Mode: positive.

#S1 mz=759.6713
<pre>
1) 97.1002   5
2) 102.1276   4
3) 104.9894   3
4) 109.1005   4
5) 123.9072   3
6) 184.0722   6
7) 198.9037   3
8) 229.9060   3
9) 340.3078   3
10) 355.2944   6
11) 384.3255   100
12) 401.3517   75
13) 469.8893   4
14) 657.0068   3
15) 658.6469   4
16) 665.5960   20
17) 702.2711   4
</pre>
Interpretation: Formula candidates: C44H92N2O5P+ 0.24. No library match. Observed at 31.5 min.

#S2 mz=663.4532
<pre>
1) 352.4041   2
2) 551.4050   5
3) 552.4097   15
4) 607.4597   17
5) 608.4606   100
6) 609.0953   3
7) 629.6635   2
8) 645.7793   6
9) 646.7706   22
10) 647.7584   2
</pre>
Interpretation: Composition C42H64O4P+; not identified further. A better scan would help confirm this. Some main peaks are unassigned, so the spectrum may be mixed. Observed at 31.5 min.

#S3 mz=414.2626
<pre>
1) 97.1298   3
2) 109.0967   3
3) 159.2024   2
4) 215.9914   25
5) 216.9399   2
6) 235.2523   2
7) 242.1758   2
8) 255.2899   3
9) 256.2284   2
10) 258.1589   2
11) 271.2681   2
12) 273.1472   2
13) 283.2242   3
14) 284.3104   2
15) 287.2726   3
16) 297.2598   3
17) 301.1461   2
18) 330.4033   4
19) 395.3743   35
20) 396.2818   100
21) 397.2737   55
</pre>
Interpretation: Best ion formula, uncertain: C25H36NO4+. A better scan would help confirm this. Some main peaks are unassigned, so the spectrum may be mixed. Observed at 31.5 min.

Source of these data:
Source given for the study: soil microbial community
Acquired on: LTQ Orbitrap Velos Pro
Sample: material: arid grassland soil; method: LC-MS/MS positive mode, reversed-phase lipidomics; time: 180 min after wet-up; treatment: rewetting with water to 19% gravimetric water
Data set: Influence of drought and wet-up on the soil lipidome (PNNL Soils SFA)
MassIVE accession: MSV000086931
